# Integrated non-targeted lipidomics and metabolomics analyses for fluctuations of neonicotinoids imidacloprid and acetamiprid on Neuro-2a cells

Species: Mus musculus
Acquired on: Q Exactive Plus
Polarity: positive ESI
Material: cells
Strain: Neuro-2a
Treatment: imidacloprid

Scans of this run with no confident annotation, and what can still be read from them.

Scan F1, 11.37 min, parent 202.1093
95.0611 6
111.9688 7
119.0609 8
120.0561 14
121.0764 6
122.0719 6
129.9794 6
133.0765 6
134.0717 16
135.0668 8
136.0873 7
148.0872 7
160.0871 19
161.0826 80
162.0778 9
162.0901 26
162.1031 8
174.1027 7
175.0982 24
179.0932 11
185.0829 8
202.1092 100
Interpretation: Losses from the precursor: HCN to 175.0982. The ion is C10H12N5+. This scan alone may not settle the call. Confidence 0.96.

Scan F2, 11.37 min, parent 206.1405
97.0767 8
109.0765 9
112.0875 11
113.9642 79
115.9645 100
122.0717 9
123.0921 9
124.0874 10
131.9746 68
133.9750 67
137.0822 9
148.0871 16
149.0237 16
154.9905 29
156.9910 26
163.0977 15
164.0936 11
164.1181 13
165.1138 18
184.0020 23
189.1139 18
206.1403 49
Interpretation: Losses from the precursor: NH3 to 189.1139, C3H6 to 164.0936. Ion formula probably C10H16N5+. This spectrum alone may not be enough to confirm it. Much of the strong signal is not assigned to this ion.

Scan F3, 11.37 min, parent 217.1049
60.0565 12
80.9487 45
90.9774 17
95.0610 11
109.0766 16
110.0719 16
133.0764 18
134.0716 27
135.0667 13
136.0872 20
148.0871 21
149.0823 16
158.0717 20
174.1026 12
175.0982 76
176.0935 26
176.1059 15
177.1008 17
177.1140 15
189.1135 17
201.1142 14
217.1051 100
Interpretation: Small ions: 148.0871 C8H10N3+, 136.0872 C7H10N3+, 134.0716 C7H8N3+, 133.0764 C8H9N2+, 110.0719 C5H8N3+.

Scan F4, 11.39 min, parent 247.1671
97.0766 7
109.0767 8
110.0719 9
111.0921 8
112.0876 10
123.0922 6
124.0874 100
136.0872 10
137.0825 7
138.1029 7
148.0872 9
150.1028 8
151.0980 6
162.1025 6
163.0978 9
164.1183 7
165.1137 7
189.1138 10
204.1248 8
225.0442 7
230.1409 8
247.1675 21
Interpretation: Ion formula probably C12H19N6+. This scan alone may not settle the call. Confidence 0.78.

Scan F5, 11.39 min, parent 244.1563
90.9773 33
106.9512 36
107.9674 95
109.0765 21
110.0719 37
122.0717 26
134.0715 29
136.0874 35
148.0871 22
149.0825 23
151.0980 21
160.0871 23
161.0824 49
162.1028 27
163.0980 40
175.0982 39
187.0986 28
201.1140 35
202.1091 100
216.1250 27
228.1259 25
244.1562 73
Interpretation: Losses from the precursor: C2H4 to 216.1250, C3H6 to 202.1091. Small ions: 162.1028 C9H12N3+, 136.0874 C7H10N3+, 134.0715 C7H8N3+, 122.0717 C6H8N3+, 110.0719 C5H8N3+.

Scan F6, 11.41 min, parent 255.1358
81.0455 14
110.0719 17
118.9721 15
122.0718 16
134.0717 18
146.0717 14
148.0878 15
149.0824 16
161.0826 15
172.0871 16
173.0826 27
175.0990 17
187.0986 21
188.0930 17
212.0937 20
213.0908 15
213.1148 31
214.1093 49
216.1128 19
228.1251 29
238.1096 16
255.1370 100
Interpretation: Losses from the precursor: NH3 to 238.1096, HCN to 228.1251. Tentative formulas, best first: C13H15N6+ (87% of fragment height). Top candidate: [M+H]+ of C13H14N6. Under C13H15N6+: fragments: 214.1093 C11H12N5+, 213.1148 C12H13N4+.

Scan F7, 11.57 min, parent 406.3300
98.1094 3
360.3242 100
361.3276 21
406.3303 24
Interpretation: Ion formula probably C23H45NNaO3+. Confidence 0.52.
Chance of each structure for C23H45NO3 [M+Na]+: Serinolamide A, CCCCCCCCCCCCCC=CCCC(=O)N(C)C(CO)COC: 26%; not listed: 74%

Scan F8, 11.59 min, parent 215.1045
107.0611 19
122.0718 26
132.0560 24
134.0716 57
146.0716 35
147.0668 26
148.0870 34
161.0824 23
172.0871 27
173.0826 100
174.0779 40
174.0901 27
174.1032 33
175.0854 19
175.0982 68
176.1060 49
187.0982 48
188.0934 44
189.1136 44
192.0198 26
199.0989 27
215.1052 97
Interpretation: Losses from the precursor: HCN to 188.0934. Ion formula probably C10H11N6+. This spectrum alone may not be enough to confirm it. Confidence 0.84.

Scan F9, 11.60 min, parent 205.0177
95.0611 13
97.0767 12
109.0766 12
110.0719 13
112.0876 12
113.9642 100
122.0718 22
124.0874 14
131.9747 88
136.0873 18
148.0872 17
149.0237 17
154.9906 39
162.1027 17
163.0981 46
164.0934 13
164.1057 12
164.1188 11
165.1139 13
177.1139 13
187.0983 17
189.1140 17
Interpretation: Reads as iron adduct ion (FeC7H9N4+). This scan alone may not settle the call. Confidence 0.75.

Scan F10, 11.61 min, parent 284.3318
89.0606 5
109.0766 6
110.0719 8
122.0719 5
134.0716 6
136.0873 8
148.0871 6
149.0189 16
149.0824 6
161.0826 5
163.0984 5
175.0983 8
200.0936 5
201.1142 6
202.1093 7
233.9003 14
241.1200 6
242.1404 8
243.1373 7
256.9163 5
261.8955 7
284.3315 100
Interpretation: No confident match or formula.

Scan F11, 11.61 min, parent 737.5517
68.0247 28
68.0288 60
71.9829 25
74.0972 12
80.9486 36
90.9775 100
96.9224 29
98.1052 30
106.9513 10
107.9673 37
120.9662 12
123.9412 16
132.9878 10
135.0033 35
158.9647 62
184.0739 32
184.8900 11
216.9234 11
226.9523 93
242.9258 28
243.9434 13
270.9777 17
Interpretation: Small ions: 74.0972 C4H12N+, 68.0247 C2H2N3+.

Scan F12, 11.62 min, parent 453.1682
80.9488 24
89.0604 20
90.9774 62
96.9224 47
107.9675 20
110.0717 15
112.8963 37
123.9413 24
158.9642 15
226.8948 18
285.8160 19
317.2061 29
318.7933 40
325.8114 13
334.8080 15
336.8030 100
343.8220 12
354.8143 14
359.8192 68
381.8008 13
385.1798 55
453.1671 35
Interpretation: Small ions: 110.0717 C5H8N3+, 89.0604 C4H9O2+.

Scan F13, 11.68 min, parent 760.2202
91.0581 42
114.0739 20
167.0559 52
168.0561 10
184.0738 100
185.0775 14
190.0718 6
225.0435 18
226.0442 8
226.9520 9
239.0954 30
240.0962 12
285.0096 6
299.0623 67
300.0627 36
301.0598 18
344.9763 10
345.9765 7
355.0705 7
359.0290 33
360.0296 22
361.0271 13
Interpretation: Likely siloxane background ion. Confidence 0.95.

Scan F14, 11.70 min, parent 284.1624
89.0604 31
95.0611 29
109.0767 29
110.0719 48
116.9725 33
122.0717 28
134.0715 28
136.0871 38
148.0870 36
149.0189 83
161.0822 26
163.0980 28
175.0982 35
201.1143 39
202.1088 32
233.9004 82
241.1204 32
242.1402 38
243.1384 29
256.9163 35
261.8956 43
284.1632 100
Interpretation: Small ions: 148.0870 C8H10N3+, 136.0871 C7H10N3+, 110.0719 C5H8N3+, 95.0611 C5H7N2+, 89.0604 C4H9O2+.

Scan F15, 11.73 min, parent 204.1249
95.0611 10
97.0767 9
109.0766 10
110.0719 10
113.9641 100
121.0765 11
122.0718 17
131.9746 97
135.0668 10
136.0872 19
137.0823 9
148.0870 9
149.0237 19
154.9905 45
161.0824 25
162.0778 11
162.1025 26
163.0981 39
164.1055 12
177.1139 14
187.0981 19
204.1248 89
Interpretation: Losses from the precursor: NH3 to 187.0981, HCN to 177.1139, C3H6 to 162.0778. Ion formula probably C10H14N5+. This spectrum alone may not be enough to confirm it.

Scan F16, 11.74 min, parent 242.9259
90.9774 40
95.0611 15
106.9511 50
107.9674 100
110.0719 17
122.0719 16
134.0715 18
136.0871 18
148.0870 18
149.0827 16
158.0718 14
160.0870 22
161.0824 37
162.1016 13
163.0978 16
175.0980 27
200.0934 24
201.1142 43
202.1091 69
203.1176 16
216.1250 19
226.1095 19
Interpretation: Unassigned.

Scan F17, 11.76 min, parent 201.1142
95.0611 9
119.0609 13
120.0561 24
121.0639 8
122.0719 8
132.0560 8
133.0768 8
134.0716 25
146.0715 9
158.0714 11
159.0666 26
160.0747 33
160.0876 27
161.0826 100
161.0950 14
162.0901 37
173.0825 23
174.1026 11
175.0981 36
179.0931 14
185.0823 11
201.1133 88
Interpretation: Losses from the precursor: C2H4 to 173.0825, C3H6 to 159.0666. Ion formula probably C11H13N4+. This spectrum alone may not be enough to confirm it. Confidence 0.58.

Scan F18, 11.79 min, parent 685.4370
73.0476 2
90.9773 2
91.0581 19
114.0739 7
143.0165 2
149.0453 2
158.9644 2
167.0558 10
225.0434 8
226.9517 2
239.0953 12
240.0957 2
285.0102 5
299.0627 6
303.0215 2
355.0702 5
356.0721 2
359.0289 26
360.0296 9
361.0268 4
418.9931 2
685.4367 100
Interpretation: Likely siloxane background ion. This scan alone may not settle the call. Confidence 0.93.

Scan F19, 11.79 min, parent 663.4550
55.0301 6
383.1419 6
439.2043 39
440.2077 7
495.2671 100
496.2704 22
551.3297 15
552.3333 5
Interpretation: Peaks explained: 495.2671 C30H40O4P+, 439.2043 C26H32O4P+. [M+H]+ of C42H63O4P, probably Tris(2,4-di-tert-butylphenyl)phosphate, CC(C)(C)c1ccc(OP(=O)(Oc2ccc(C(C)(C)C)cc2C(C)(C)C)Oc2ccc(C(C)(C)C)cc2C(C)(C)C)c(C(C)(C)C)c1. Confidence 0.82.
Chance of each structure for C42H63O4P [M+H]+: Tris(2,4-di-tert-butylphenyl)phosphate, CC(C)(C)c1ccc(OP(=O)(Oc2ccc(C(C)(C)C)cc2C(C)(C)C)Oc2ccc(C(C)(C)C)cc2C(C)(C)C)c(C(C)(C)C)c1: 82%; not listed: 18%

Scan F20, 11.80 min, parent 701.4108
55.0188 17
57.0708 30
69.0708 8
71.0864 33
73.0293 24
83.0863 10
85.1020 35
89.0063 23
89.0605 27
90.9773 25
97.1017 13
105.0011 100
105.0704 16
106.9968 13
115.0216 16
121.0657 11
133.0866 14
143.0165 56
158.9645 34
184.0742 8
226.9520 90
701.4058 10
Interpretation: Ion formula probably C42H63KO4P+. Another ion of the same compound would help confirm this. Much of the strong signal is not assigned to this ion.

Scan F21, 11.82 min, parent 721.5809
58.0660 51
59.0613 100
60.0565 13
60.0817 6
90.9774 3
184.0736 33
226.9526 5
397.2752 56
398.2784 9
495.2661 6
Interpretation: Small ions: 60.0817 C3H10N+, 59.0613 C2H7N2+, 58.0660 C3H8N+.

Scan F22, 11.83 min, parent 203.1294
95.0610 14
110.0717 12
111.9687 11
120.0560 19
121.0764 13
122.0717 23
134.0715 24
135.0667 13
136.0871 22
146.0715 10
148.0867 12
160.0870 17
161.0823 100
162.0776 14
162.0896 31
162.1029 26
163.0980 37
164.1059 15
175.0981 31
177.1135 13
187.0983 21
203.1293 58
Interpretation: Losses from the precursor: C2H4 to 175.0981, C3H6 to 161.0823, C5H8 to 135.0667. Ion formula probably C11H15N4+. This spectrum alone may not be enough to confirm it. Confidence 0.75.
